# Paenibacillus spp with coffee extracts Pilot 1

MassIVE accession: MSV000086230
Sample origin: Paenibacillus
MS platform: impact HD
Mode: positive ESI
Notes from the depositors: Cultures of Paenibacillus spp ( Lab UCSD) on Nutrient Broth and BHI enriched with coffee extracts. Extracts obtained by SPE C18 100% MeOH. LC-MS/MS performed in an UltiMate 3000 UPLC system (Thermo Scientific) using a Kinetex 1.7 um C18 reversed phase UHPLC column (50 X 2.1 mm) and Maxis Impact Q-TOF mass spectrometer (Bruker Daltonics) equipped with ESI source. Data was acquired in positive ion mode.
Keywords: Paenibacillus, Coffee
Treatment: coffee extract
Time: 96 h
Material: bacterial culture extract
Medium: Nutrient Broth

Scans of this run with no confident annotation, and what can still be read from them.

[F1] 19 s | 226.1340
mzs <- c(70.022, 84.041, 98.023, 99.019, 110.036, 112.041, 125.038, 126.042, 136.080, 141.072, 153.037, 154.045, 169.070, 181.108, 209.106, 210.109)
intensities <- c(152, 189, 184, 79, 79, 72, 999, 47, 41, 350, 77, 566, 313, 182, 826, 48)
Neutral losses: NH3 to 209.106.

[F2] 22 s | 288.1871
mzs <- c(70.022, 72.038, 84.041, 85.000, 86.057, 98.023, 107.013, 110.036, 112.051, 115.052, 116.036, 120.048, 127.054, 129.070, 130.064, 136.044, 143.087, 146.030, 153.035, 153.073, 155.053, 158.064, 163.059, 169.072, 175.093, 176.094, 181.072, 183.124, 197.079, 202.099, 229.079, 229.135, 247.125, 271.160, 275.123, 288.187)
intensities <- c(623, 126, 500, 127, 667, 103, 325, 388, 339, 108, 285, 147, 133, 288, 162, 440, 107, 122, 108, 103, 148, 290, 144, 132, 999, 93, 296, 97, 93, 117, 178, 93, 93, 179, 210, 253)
Neutral losses: NH3 to 271.160.

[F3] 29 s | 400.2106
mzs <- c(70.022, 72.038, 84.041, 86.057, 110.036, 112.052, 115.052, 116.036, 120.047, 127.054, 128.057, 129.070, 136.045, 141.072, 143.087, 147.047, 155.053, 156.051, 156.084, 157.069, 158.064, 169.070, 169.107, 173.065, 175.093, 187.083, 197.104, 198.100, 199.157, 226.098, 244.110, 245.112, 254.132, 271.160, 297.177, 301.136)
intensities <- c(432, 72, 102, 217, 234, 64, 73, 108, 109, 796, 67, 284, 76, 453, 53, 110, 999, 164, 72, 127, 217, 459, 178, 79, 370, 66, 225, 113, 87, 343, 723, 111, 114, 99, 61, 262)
Low-mass fragments fit 127.054 C10H7+.

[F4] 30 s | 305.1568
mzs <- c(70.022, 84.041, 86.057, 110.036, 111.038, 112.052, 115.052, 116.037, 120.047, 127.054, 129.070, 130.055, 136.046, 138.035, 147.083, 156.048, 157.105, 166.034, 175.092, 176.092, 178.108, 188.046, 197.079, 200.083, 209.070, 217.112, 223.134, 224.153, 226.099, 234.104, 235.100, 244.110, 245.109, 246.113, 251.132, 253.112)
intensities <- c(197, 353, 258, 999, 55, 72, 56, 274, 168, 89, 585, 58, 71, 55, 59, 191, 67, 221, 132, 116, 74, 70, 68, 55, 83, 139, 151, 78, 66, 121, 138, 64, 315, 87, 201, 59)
Low-mass fragments fit 127.054 C10H7+.

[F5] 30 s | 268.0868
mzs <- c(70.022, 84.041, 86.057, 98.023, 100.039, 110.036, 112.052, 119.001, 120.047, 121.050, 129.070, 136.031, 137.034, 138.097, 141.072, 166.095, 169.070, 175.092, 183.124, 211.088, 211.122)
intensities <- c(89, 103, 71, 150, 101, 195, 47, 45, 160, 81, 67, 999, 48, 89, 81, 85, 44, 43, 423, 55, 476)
No confident match or formula.

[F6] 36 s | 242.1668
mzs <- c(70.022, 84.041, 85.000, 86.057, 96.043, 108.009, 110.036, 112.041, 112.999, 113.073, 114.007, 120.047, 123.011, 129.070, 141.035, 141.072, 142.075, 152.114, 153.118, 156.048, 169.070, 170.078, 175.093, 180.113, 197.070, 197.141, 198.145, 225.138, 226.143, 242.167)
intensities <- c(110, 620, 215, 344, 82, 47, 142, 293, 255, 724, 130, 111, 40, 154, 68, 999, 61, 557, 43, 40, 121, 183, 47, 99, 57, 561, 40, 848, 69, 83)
Neutral losses: NH3 to 225.138.

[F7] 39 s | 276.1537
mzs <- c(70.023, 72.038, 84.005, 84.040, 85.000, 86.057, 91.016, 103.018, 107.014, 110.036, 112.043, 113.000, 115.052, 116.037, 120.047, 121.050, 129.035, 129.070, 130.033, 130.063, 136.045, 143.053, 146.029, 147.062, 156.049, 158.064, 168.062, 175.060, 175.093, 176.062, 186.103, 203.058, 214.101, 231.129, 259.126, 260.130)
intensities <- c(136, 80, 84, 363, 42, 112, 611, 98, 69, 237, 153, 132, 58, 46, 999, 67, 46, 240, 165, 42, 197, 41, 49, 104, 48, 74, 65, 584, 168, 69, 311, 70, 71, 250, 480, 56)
Neutral losses: NH3 to 259.126.

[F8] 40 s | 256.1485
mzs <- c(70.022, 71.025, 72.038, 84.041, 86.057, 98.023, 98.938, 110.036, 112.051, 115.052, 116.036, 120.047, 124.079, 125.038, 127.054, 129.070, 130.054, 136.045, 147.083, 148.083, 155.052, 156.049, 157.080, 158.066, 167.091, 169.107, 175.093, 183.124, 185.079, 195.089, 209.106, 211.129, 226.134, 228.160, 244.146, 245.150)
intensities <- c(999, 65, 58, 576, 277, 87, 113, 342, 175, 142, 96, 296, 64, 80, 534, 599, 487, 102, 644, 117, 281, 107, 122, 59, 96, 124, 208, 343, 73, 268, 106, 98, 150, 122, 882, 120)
Not annotated.
